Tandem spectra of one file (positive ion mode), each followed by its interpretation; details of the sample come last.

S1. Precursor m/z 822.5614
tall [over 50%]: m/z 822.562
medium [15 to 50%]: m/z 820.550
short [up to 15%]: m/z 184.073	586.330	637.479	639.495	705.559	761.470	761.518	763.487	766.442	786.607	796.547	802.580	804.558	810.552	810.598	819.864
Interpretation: Ion formula probably C44H82NNaO9P+. Retention time: 5.3 min.
Fragment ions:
763.487 C41H73NaO9P+
822.562 C44H82NNaO9P+ precursor

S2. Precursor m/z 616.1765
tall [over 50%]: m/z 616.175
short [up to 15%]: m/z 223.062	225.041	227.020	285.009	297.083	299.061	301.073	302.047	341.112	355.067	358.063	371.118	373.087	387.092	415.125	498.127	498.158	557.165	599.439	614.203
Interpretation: Reads as siloxane background ion. Retention time: 5.3 min.

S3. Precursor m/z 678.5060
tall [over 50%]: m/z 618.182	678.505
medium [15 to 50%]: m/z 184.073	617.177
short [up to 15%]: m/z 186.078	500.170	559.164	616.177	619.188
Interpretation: Ion formula C36H73NO8P+; adduct and structure open. Retention time: 5.4 min.

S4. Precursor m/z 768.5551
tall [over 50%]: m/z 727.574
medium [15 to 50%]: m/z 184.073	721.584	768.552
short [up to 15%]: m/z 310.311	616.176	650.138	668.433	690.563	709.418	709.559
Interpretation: Ion formula probably C43H79NO8P+. Retention time: 5.6 min.

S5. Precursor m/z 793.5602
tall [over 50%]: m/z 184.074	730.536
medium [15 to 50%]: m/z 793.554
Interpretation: Ion formula probably C45H79NO8P+. What was isolated is the M+1 isotope of that ion. Retention time: 5.6 min.

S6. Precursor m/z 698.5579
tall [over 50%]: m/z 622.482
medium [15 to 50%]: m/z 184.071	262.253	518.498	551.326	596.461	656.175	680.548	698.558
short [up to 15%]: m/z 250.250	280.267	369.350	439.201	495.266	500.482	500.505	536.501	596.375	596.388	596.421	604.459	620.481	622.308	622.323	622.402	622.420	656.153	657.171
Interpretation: Probably HexCer 34:2;O2, C40H75NO8, as [M+H]+. Retention time: 5.7 min.

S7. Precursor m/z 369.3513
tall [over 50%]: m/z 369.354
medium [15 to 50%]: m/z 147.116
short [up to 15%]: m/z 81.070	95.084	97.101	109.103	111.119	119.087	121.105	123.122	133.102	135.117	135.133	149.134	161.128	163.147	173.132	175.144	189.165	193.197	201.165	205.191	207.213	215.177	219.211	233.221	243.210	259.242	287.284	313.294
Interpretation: Ion formula C27H45+; adduct and structure open. Retention time: 7.1 min.

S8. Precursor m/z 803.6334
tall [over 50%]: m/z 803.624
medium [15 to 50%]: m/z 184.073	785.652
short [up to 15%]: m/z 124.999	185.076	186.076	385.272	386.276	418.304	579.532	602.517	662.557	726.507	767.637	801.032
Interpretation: Ion formula probably C44H88N2O8P+. This scan alone may not settle the call. Retention time: 7.3 min.
Fragment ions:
184.073 C5H15NO4P+
579.532 C37H71O4+
803.624 C44H88N2O8P+ precursor

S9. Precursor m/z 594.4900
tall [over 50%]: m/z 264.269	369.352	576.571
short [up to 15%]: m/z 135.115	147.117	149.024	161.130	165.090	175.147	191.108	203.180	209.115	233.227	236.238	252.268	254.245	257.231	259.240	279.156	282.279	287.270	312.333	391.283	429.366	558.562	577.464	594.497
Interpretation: Ion formula C39H64NO3+; adduct and structure open. Class: Steroids and steroid derivatives. This scan alone may not settle the call. Retention time: 8.0 min.
Fragment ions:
147.117 C11H15+
149.024 C8H5O3+
236.238 C16H30N+
264.269 C18H34N+
282.279 C18H36NO+
369.352 C27H45+
577.464 C39H61O3+

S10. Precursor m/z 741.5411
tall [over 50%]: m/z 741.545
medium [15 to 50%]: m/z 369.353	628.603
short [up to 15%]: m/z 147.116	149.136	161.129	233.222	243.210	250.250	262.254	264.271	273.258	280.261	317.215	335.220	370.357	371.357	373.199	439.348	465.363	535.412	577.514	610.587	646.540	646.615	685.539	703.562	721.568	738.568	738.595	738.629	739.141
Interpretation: Ion formula probably C47H74NaO5+. Another ion of the same compound would help confirm this. Retention time: 8.2 min.

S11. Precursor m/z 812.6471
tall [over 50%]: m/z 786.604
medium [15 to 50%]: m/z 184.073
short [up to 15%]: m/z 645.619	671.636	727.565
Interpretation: Ion formula probably C47H89NO7P+. What was isolated is the M+2 isotope of that ion. Retention time: 8.6 min.

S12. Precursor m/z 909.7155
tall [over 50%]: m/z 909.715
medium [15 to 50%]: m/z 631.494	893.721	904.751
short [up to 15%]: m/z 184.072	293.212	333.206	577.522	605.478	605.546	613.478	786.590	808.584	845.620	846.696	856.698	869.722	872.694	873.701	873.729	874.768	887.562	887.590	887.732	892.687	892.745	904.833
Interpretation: Ion formula C55H98NaO8+; adduct and structure open. Another ion of the same compound would help confirm this. Retention time: 9.1 min.

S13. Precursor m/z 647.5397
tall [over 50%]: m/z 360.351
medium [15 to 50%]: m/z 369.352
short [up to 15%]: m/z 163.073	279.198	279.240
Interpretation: Ion formula probably C44H71O3+. This scan alone may not settle the call. Much of the strong signal is not assigned to this ion. Retention time: 9.3 min.

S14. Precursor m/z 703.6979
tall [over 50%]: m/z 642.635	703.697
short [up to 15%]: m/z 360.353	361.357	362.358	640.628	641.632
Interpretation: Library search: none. Candidate ion formulas, none certain: C47H91O3+ 0.37. Retention time: 9.3 min.

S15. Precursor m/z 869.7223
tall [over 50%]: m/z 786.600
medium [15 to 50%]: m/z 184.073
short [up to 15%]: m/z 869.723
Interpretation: Ion formula probably C53H98NaO7+. Another ion of the same compound would help confirm this. Much of the strong signal is not assigned to this ion. Retention time: 9.3 min.

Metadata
Source: Mus musculus
Study design: Mouse dams were fed control, Mediterranean or Western high-fat diets, with or without bisphenol A, before and during pregnancy and lactation. Offspring were weaned onto control diet and their plasma was profiled by untargeted LC-MS at 10 months. The study asks whether prenatal diet affects metabolic programming.
Treatment: maternal Western high-fat diet, no BPA
Time: 10 months
Material: plasma
Title: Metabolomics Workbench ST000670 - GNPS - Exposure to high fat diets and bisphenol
